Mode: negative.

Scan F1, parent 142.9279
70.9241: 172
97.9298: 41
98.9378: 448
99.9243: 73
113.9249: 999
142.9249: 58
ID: Reads as inorganic or metal-containing ion. Confidence 0.80. Eluted at 664 s. CE 21.5.

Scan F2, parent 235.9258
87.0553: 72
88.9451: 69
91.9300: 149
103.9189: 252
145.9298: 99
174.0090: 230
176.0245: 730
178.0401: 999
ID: Reads as inorganic or metal-containing ion. This scan alone may not settle the call. Confidence 0.78. Eluted at 665 s. CE 21.5.

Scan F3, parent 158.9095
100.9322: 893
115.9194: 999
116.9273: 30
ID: Reads as inorganic or metal-containing ion. Confidence 0.80. The spectrum may be mixed. Eluted at 667 s. CE 21.5.

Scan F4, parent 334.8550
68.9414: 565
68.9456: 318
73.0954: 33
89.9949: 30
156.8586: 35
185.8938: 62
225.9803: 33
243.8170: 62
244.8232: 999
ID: Reads as inorganic or metal-containing ion. Confidence 0.80. Eluted at 667 s. CE 21.5.

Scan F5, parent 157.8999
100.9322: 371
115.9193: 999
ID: Reads as inorganic or metal-containing ion. Confidence 0.80. Eluted at 667 s. CE 21.5.

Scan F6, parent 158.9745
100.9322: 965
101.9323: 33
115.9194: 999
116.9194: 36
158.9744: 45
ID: Reads as inorganic or metal-containing ion. Confidence 0.80. Eluted at 667 s. CE 21.5.

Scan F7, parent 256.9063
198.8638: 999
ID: Reads as inorganic or metal-containing ion. This scan alone may not settle the call. Confidence 0.78. Eluted at 668 s. CE 21.5.

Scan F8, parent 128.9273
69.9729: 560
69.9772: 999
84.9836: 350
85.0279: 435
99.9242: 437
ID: Reads as inorganic or metal-containing ion. Confidence 0.80. The spectrum may be mixed. Eluted at 672 s. CE 21.5.

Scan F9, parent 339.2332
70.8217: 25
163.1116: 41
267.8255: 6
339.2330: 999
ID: Ion formula C23H31O2-; adduct and structure open. This scan alone may not settle the call. Eluted at 672 s. CE 21.5.

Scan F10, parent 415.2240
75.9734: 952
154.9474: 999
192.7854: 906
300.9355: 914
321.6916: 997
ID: Best ion formula, uncertain: C23H31N2O5-. This ion alone may not settle the call. Some main peaks are unassigned, so the spectrum may be mixed. Eluted at 673 s. CE 21.5.

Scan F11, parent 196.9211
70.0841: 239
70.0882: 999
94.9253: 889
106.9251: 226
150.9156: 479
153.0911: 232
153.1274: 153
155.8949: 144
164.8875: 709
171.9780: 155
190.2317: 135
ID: Reads as inorganic or metal-containing ion. Confidence 0.80. Eluted at 675 s. CE 21.5.

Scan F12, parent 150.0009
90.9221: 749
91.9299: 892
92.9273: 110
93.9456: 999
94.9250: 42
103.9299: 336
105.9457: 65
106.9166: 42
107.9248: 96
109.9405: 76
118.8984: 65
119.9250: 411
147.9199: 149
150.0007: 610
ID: Reads as inorganic or metal-containing ion. Confidence 0.80. The spectrum may be mixed. Eluted at 700 s. CE 21.5.

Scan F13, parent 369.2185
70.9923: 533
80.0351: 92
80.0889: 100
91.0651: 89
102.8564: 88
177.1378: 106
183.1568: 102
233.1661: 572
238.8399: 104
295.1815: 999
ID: Best ion formula, uncertain: C22H29N2O3-. This scan alone may not settle the call. Confidence 0.79. Eluted at 703 s. CE 21.5.
Peak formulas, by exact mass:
295.1815 C19H23N2O- (C3H6O2 lost)
233.1661 C14H21N2O-
80.0351 CH6NO3-

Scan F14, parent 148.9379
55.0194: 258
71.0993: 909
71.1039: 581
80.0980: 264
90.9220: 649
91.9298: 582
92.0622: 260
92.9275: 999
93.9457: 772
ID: Reads as inorganic or metal-containing ion. Confidence 0.80. The spectrum may be mixed. Eluted at 705 s. CE 21.5.

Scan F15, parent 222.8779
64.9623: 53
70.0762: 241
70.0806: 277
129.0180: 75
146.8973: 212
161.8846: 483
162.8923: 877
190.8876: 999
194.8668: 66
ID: Reads as inorganic or metal-containing ion. Confidence 0.80. Eluted at 709 s. CE 21.5.

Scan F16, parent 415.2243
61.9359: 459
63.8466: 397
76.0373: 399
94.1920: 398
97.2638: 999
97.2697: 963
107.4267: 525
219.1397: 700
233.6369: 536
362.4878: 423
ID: Best ion formula, uncertain: C23H31N2O5-. Some main peaks are unassigned, so the spectrum may be mixed. Eluted at 711 s. CE 21.5.

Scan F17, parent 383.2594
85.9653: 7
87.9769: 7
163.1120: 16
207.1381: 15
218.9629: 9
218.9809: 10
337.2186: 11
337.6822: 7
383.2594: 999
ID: Best ion formula, uncertain: C25H35O3-. Eluted at 716 s. CE 21.5.

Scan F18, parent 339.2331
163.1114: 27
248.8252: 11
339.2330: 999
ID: [M-H]- of C23H32O2, probably 2,2`-Methylenebis(6-tert-butyl-p-cresol), Cc1cc(Cc2cc(C)cc(C(C)(C)C)c2O)c(O)c(C(C)(C)C)c1. Eluted at 717 s. CE 21.5.

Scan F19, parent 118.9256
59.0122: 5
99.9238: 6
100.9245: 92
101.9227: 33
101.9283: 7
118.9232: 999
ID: Reads as inorganic or metal-containing ion. Confidence 0.80. The spectrum may be mixed. Eluted at 717 s. CE 21.5.

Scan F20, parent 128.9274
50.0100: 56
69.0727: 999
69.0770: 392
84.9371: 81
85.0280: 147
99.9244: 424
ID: Reads as inorganic or metal-containing ion. This scan alone may not settle the call. Confidence 0.78. The spectrum may be mixed. Eluted at 718 s. CE 21.5.

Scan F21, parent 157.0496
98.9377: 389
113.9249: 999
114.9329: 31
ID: Reads as inorganic or metal-containing ion. Confidence 0.80. The spectrum may be mixed. Eluted at 720 s. CE 21.5.

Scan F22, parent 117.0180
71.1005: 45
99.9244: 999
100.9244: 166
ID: Reads as inorganic or metal-containing ion. This scan alone may not settle the call. Confidence 0.78. The spectrum may be mixed. Eluted at 744 s. CE 21.5.

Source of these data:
Species: Solanum lycopersicum
MS platform: Thermo Q Exactive Plus Orbitrap
Method: C30 reversed phase, negative mode
Extract: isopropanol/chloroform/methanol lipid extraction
Strain: Moneymaker
Material: roots
Treatment: hypoxia (48 h waterlogging)
Sample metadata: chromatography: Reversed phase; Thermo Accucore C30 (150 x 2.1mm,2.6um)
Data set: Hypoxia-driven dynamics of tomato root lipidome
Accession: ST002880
